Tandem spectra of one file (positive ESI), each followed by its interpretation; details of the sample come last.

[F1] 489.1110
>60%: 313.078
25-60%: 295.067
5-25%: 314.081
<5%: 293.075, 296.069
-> Tentative composition C20H20F3N2O9+. Class: Organooxygen compounds. It comes off at 242 s.
Candidates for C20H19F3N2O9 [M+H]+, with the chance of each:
- Cc1c(Nc2ncc(O)cc2C(=O)OC2OC(C(=O)O)C(O)C(O)C2O)cccc1C(F)(F)F (14%)
- something else (86%)

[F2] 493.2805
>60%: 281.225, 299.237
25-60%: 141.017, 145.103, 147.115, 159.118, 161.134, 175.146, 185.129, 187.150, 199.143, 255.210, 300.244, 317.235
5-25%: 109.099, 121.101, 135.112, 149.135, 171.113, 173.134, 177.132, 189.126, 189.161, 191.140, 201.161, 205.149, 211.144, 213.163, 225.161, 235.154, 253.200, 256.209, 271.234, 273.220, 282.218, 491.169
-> Tentative composition C27H41O8+. This scan alone may not settle the call. It comes off at 247 s.

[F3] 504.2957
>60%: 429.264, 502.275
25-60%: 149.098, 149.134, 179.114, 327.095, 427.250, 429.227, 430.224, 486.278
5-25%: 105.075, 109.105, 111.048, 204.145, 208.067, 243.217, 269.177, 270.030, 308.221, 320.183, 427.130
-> Tentative composition C26H43NNaO7+. This scan alone may not settle the call. It comes off at 248 s.

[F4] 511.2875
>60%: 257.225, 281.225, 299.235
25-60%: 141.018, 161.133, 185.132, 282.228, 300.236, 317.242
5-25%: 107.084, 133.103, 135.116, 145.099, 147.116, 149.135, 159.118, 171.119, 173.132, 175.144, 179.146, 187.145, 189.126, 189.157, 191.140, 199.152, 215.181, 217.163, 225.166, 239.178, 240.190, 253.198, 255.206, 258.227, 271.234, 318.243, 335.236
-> C27H43O9+; most likely C27H42O9 as [M+H]+. No structure assigned. It comes off at 248 s.
Fragment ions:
- 335.236: C24H31O+
- 299.235: C21H31O+
- 281.225: C21H29+
- 257.225: C19H29+
- 239.178: C18H23+
- 189.126: C13H17O+
- 185.132: C14H17+
- 173.132: C13H17+
- 161.133: C12H17+
- 147.116: C11H15+
- 141.018: C6H5O4+
- 135.116: C10H15+
- 107.084: C8H11+

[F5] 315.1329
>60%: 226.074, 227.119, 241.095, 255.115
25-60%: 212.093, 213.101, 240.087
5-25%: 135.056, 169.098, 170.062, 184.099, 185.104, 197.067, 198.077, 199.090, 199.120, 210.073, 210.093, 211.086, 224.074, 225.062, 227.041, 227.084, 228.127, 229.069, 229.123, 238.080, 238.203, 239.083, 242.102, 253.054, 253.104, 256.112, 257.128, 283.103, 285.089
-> C17H19N2O4+; most likely C17H18N2O4 as [M+H]+. No structure assigned. This scan alone may not settle the call. It comes off at 250 s.
Fragment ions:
- 257.128: C15H17N2O2+ (loss of C2H2O2)
- 241.095: C14H13N2O2+ (loss of C3H6O2)
- 239.083: C14H11N2O2+ (loss of C3H8O2)
- 227.119: C14H15N2O+ (loss of C3H4O3)
- 226.074: C13H10N2O2+•
- 213.101: C13H13N2O+
- 212.093: C10H14NO4+
- 211.086: C13H11N2O+
- 198.077: C9H12NO4+
- 135.056: C7H7N2O+

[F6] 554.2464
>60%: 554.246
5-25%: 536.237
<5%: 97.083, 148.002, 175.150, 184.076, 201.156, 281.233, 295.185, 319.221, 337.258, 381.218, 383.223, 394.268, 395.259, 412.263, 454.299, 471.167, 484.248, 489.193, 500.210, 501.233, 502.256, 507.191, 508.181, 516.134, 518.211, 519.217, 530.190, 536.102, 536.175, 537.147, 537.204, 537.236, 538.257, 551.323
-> Tentative composition C29H36N3O8+. This scan alone may not settle the call. It comes off at 261 s.
Fragment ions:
- 554.246: C29H36N3O8+ precursor
- 536.237: C29H34N3O7+ (loss of H2O)
- 507.191: C28H29NO8+•
- 395.259: C26H35O3+
- 383.223: C24H31O4+
- 295.185: C12H27N2O6+
- 184.076: C12H10NO+

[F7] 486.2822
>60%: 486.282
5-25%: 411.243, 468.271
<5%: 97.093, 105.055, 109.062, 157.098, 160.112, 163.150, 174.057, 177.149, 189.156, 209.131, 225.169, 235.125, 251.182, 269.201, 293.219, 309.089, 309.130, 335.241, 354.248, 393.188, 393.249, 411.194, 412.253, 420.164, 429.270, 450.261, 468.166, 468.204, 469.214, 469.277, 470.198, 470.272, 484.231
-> C26H41NNaO6+; most likely C26H41NO6 as [M+Na]+. No structure assigned. Class: Steroids and steroid derivatives. This scan alone may not settle the call. It comes off at 270 s.
Fragment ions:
- 486.282: C26H41NNaO6+ precursor
- 468.271: C26H39NNaO5+ (loss of H2O)
- 335.241: C17H35O6+
- 309.130: C14H22NaO6+
- 177.149: C9H21O3+
- 160.112: C11H14N+
- 109.062: C5H10NaO+
- 105.055: C4H9O3+

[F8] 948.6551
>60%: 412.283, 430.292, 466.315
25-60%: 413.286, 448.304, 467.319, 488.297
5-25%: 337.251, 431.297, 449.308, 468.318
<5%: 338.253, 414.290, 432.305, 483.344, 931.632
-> Tentative composition C52H90N3O12+. Another ion of the same compound would help confirm this. It comes off at 279 s.
Fragment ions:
- 337.251: C24H33O+

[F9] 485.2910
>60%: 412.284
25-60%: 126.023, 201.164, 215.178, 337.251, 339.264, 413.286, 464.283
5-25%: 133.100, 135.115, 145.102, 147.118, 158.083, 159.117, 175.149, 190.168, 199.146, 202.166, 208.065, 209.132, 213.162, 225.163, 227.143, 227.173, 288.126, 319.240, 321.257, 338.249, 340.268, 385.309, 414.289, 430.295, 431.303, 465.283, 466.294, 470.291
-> Tentative composition C26H45O6S+. This scan alone may not settle the call. It comes off at 279 s.

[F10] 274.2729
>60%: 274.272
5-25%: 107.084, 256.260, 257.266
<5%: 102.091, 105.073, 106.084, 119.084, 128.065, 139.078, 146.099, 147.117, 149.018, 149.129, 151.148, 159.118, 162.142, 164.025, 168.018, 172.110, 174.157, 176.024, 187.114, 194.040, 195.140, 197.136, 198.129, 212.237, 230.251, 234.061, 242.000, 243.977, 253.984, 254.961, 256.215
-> Tentative composition C16H36NO2+. It comes off at 286 s.

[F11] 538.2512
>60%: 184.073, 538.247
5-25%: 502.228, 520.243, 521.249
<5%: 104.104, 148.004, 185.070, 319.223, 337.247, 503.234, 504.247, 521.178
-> Losses from the precursor: H2O to 520.243, 2 H2O to 502.228. Formula: undetermined. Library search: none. It comes off at 289 s.

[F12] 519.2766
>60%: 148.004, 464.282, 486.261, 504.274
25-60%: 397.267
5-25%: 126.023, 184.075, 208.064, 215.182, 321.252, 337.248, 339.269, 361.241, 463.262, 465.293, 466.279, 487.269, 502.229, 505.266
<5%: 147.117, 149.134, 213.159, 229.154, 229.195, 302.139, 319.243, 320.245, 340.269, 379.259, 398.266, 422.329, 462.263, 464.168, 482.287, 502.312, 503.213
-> Tentative composition C27H44NaO6S+. Another ion of the same compound would help confirm this. Much of the strong signal is not assigned to this ion. It comes off at 290 s.

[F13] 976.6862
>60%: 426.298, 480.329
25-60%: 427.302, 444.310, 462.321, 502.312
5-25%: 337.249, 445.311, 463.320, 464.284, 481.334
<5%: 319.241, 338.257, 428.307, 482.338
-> Tentative composition C54H94N3O12+. Another ion of the same compound would help confirm this. It comes off at 291 s.
Fragment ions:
- 464.284: C22H42NO9+
- 463.320: C31H43O3+
- 462.321: C27H44NO5+
- 444.310: C27H42NO4+
- 337.249: C19H33N2O3+

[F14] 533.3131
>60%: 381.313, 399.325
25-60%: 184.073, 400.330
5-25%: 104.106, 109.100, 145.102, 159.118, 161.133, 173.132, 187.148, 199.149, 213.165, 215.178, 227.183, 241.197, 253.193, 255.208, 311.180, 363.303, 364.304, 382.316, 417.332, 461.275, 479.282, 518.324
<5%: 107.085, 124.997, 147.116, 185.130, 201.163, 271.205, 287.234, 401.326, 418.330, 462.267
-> Losses from the precursor: 3 H2O to 479.282. Fragments with one fitting formula: 161.133 C12H17+, 159.118 C12H15+, 145.102 C11H13+, 104.106 C5H14NO+. Formula: undetermined. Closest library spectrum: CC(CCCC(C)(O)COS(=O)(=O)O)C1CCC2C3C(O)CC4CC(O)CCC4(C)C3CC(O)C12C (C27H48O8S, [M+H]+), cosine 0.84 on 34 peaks; too weak to name it. It comes off at 292 s.

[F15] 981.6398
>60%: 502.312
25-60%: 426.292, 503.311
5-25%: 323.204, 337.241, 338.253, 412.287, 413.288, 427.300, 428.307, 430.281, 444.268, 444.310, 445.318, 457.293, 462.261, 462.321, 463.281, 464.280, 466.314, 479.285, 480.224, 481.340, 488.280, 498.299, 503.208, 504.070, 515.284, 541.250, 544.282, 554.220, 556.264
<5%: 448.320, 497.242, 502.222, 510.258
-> Tentative composition C54H90N2NaO12+. It comes off at 293 s.
Fragment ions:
- 480.224: C24H34NO9+
- 430.281: C22H40NO7+
- 338.253: C16H36NO6+
- 337.241: C23H31NO+•
- 323.204: C15H31O7+

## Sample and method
Source given for the study: animalia
Acquired on: maXis
Preparation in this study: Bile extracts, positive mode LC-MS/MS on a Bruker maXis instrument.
Material: bile
Method: positive mode LC-MS/MS, maXis
Study: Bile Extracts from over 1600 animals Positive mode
Keywords: Bile Acids, Animals, Bile Salts
